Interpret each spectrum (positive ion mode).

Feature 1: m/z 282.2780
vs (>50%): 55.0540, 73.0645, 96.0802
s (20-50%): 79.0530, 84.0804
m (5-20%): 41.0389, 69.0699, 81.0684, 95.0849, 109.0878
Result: Ion C18H36NO+, likely [M+H]+ of C18H35NO; structure open. Observed at 295 s.
Fragment ions: 41.0389: C3H5+; 55.0540: C4H7+; 69.0699: C5H9+; 73.0645: C4H9O+; 84.0804: C5H10N+; 95.0849: C7H11+; 96.0802: C6H10N+

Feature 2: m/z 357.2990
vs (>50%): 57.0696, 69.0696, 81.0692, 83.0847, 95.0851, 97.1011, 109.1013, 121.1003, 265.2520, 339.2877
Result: Tentatively the lipid MG 18:1 (C21H40O4, [M+H]+). Observed at 314 s.
Fragment ions: 57.0696: C4H9+; 69.0696: C5H9+; 81.0692: C6H9+; 83.0847: C6H11+; 95.0851: C7H11+; 97.1011: C7H13+; 109.1013: C8H13+; 121.1003: C9H13+; 265.2520: C18H33O+ loss of C3H8O3; 339.2877: C21H39O3+ loss of H2O

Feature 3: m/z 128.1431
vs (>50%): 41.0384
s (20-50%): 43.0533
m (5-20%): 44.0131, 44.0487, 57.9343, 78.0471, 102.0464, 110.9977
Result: Ion C8H18N+, likely [M+H]+ of C8H17N; structure open. Observed at 318 s.
Fragment ions: 41.0384: C3H5+ loss of C5H13N; 43.0533: C3H7+ loss of C5H11N; 44.0487: C2H6N+ loss of C6H12

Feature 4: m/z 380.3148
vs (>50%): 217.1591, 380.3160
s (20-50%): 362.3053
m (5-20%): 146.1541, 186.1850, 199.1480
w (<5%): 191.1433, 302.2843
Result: Ion C23H42NO3+, likely [M+H]+ of C23H41NO3; structure open. Observed at 319 s.

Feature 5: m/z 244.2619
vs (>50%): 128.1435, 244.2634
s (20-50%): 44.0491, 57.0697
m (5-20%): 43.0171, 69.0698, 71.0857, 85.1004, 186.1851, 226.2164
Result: Ion C15H34NO+, likely [M+H]+ of C15H33NO; structure open. Observed at 320 s.
Fragment ions: 43.0171: C2H3O+; 44.0491: C2H6N+; 57.0697: C4H9+; 69.0698: C5H9+; 71.0857: C5H11+; 85.1004: C6H13+; 128.1435: C8H18N+; 186.1851: C11H24NO+ loss of C4H10; 244.2634: C15H34NO+ (precursor)

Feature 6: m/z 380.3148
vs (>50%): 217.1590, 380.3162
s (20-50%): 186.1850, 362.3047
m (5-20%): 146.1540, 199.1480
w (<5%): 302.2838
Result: Ion C23H42NO3+, likely [M+H]+ of C23H41NO3; structure open. Observed at 320 s.

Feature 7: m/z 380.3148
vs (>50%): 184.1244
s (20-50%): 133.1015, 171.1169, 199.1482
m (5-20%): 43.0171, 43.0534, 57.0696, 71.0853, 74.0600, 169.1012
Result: Best ion formula, uncertain: C23H42NO3+. Observed at 320 s.
Fragment ions: 43.0171: C2H3O+; 43.0534: C3H7+; 57.0696: C4H9+; 71.0853: C5H11+; 74.0600: C3H8NO+; 133.1015: C10H13+; 169.1012: C13H13+; 171.1169: C13H15+; 184.1244: C14H16+•; 199.1482: C15H19+

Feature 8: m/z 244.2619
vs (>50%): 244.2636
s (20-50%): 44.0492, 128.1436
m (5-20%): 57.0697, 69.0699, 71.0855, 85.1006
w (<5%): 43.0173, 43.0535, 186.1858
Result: Ion C15H34NO+, likely [M+H]+ of C15H33NO; structure open. Observed at 321 s.
Fragment ions: 43.0173: C2H3O+; 43.0535: C3H7+; 44.0492: C2H6N+; 57.0697: C4H9+; 69.0699: C5H9+; 71.0855: C5H11+; 85.1006: C6H13+; 128.1436: C8H18N+; 186.1858: C11H24NO+ loss of C4H10; 244.2636: C15H34NO+ (precursor)

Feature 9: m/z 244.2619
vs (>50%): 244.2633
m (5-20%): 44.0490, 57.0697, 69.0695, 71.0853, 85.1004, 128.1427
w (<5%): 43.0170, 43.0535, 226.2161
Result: Ion C15H34NO+, likely [M+H]+ of C15H33NO; structure open. Observed at 323 s.
Fragment ions: 43.0170: C2H3O+; 43.0535: C3H7+; 44.0490: C2H6N+; 57.0697: C4H9+; 69.0695: C5H9+; 71.0853: C5H11+; 85.1004: C6H13+; 128.1427: C8H18N+; 244.2633: C15H34NO+ (precursor)

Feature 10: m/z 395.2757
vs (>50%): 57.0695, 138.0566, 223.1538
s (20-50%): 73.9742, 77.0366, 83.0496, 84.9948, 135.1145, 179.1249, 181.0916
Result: Best ion formula, uncertain: C21H40NaO5+. This ion alone may not settle the call. Much of the strong signal is not assigned to this ion. Observed at 324 s.

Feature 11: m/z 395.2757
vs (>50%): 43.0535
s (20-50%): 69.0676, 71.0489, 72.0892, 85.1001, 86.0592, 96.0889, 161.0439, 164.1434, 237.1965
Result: Best ion formula, uncertain: C21H40NaO5+. This ion alone may not settle the call. Much of the strong signal is not assigned to this ion. Observed at 325 s.

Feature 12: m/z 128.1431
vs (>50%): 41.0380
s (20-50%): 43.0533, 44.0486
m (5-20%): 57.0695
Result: Ion C8H18N+, likely [M+H]+ of C8H17N; structure open. Observed at 327 s.
Fragment ions: 41.0380: C3H5+ loss of C5H13N; 43.0533: C3H7+ loss of C5H11N; 44.0486: C2H6N+ loss of C6H12; 57.0695: C4H9+ loss of C4H9N

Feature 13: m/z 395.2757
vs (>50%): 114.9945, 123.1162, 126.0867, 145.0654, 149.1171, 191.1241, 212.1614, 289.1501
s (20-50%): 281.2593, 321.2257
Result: Best ion formula, uncertain: C21H40NaO5+. This ion alone may not settle the call. Much of the strong signal is not assigned to this ion. Observed at 328 s.

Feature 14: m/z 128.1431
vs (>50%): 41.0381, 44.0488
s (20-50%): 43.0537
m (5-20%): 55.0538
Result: Ion C8H18N+, likely [M+H]+ of C8H17N; structure open. Observed at 328 s.
Fragment ions: 41.0381: C3H5+ loss of C5H13N; 43.0537: C3H7+ loss of C5H11N; 44.0488: C2H6N+ loss of C6H12; 55.0538: C4H7+ loss of C4H11N

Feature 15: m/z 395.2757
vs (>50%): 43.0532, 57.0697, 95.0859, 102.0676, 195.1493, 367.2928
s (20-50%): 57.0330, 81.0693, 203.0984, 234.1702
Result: Best ion formula, uncertain: C21H40NaO5+. This ion alone may not settle the call. Observed at 329 s.

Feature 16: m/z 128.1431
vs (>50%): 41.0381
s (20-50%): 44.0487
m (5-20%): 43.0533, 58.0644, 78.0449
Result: Ion C8H18N+, likely [M+H]+ of C8H17N; structure open. Observed at 329 s.
Fragment ions: 41.0381: C3H5+ loss of C5H13N; 43.0533: C3H7+ loss of C5H11N; 44.0487: C2H6N+ loss of C6H12; 58.0644: C3H8N+ loss of C5H10

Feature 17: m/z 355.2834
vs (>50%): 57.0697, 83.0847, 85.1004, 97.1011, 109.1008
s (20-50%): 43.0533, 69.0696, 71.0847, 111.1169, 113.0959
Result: Ion C21H39O4+, likely [M+H]+ of C21H38O4; structure open. Observed at 329 s.
Fragment ions: 43.0533: C3H7+; 57.0697: C4H9+; 69.0696: C5H9+; 71.0847: C5H11+; 83.0847: C6H11+; 85.1004: C6H13+; 97.1011: C7H13+; 109.1008: C8H13+; 111.1169: C8H15+; 113.0959: C7H13O+

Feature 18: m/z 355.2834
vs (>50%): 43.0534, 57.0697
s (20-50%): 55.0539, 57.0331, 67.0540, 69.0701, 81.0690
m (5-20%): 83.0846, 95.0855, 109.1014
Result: Ion C21H39O4+, likely [M+H]+ of C21H38O4; structure open. Observed at 330 s.
Fragment ions: 43.0534: C3H7+; 55.0539: C4H7+; 57.0331: C3H5O+; 57.0697: C4H9+; 67.0540: C5H7+; 69.0701: C5H9+; 81.0690: C6H9+; 83.0846: C6H11+; 95.0855: C7H11+; 109.1014: C8H13+

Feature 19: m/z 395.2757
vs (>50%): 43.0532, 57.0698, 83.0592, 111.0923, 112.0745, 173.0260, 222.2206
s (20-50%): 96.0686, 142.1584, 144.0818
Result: Best ion formula, uncertain: C21H40NaO5+. This ion alone may not settle the call. Much of the strong signal is not assigned to this ion. Observed at 334 s.

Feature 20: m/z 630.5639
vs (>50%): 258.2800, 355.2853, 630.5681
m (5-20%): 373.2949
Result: Best ion formula, uncertain: C37H76NO6+. Observed at 334 s.
Fragment ions: 258.2800: C16H36NO+; 373.2949: C21H41O5+; 630.5681: C37H76NO6+ (precursor)

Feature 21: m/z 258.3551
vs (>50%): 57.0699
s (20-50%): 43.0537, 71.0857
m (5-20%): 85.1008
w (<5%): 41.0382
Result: Small ions: 57.0699 C4H9+, 43.0537 C3H7+. No confident formula. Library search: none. Observed at 334 s.

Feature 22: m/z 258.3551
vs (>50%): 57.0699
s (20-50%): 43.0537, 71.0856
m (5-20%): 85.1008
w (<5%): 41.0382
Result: Small ions: 57.0699 C4H9+, 43.0537 C3H7+. No confident formula. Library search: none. Observed at 338 s.

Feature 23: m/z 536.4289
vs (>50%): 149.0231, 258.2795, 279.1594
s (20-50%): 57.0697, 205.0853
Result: Best ion formula, uncertain: C32H58NO5+. Observed at 338 s.
Fragment ions: 57.0697: C4H9+; 149.0231: C8H5O3+; 205.0853: C12H13O3+; 258.2795: C16H36NO+; 279.1594: C16H23O4+

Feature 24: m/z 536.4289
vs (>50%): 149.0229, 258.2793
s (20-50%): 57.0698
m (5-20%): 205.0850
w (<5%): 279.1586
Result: Best ion formula, uncertain: C32H58NO5+. Observed at 338 s.
Fragment ions: 57.0698: C4H9+; 149.0229: C8H5O3+; 205.0850: C12H13O3+; 258.2793: C16H36NO+; 279.1586: C16H23O4+

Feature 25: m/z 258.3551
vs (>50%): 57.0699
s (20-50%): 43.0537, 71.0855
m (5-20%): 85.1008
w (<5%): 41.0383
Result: Small ions: 57.0699 C4H9+, 43.0537 C3H7+. No confident formula. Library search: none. Observed at 339 s.

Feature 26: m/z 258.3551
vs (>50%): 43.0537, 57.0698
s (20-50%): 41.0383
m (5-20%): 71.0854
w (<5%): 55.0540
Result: Small ions: 57.0698 C4H9+, 43.0537 C3H7+, 41.0383 C3H5+. No confident formula. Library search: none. Observed at 340 s.

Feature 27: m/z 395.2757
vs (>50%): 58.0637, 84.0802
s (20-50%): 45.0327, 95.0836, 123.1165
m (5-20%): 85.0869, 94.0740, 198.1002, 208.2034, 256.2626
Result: Small ions: 123.1165 C9H15+, 84.0802 C5H10N+, 45.0327 C2H5O+. No confident formula. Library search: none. Observed at 341 s.

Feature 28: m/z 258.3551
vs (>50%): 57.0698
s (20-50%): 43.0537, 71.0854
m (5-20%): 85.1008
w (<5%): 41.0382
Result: Small ions: 57.0698 C4H9+, 43.0537 C3H7+. No confident formula. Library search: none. Observed at 341 s.

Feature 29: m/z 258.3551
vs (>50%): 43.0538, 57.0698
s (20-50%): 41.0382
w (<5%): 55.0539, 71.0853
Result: Small ions: 57.0698 C4H9+, 43.0538 C3H7+, 41.0382 C3H5+. No confident formula. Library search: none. Observed at 342 s.

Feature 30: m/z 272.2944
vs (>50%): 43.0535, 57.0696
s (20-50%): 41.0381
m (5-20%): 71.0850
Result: Best ion formula, uncertain: C17H38NO+. Observed at 346 s.
Fragment ions: 41.0381: C3H5+; 43.0535: C3H7+; 57.0696: C4H9+; 71.0850: C5H11+

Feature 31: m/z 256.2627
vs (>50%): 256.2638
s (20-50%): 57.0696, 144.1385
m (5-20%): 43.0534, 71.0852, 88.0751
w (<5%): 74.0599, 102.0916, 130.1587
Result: [M+H]+ of C16H33NO; a weak lead is N-octyloctanamide, CCCCCCCCNC(=O)CCCCCCC or something close to it. Observed at 346 s.
Structure candidates for C16H33NO [M+H]+, most likely first: N-octyloctanamide, CCCCCCCCNC(=O)CCCCCCC, p=35%; N-(6-methylheptyl)octanamide, CCCCCCCC(=O)NCCCCCC(C)C, p=6%; none of these, p=59%
Fragment ions: 43.0534: C3H7+; 57.0696: C4H9+; 71.0852: C5H11+; 74.0599: C3H8NO+; 88.0751: C4H10NO+; 102.0916: C5H12NO+; 130.1587: C8H20N+; 144.1385: C8H18NO+; 256.2638: C16H34NO+ (precursor)

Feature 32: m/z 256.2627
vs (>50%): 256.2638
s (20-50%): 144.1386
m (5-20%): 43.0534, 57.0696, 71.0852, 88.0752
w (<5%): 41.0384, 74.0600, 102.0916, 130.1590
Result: [M+H]+ of C16H33NO; a weak lead is N-octyloctanamide, CCCCCCCCNC(=O)CCCCCCC or something close to it. Observed at 348 s.
Structure candidates for C16H33NO [M+H]+, most likely first: N-octyloctanamide, CCCCCCCCNC(=O)CCCCCCC, p=35%; N-(6-methylheptyl)octanamide, CCCCCCCC(=O)NCCCCCC(C)C, p=6%; none of these, p=59%
Fragment ions: 41.0384: C3H5+; 43.0534: C3H7+; 57.0696: C4H9+; 71.0852: C5H11+; 74.0600: C3H8NO+; 88.0752: C4H10NO+; 102.0916: C5H12NO+; 130.1590: C8H20N+; 144.1386: C8H18NO+; 256.2638: C16H34NO+ (precursor)

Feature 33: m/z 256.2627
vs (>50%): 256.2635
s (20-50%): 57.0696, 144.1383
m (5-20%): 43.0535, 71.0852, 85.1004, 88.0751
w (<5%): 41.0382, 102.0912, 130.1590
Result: [M+H]+ of C16H33NO; a weak lead is N-octyloctanamide, CCCCCCCCNC(=O)CCCCCCC or something close to it. Likely class: Fatty Acyls. Observed at 349 s.
Structure candidates for C16H33NO [M+H]+, most likely first: N-octyloctanamide, CCCCCCCCNC(=O)CCCCCCC, p=35%; N-(6-methylheptyl)octanamide, CCCCCCCC(=O)NCCCCCC(C)C, p=6%; none of these, p=59%
Fragment ions: 41.0382: C3H5+; 43.0535: C3H7+; 57.0696: C4H9+; 71.0852: C5H11+; 85.1004: C6H13+; 88.0751: C4H10NO+; 102.0912: C5H12NO+; 130.1590: C8H20N+; 144.1383: C8H18NO+; 256.2635: C16H34NO+ (precursor)

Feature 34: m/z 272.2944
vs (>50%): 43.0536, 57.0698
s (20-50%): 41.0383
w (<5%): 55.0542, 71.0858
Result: Best ion formula, uncertain: C17H38NO+. Observed at 351 s.
Fragment ions: 41.0383: C3H5+; 43.0536: C3H7+; 57.0698: C4H9+; 71.0858: C5H11+

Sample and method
Acquired on: 6540 Q-TOF LC/MS
Run type: blank
Dataset: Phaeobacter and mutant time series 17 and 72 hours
Tags: Marine, Bacteria, Phaeobacter, Tropodithietic acid
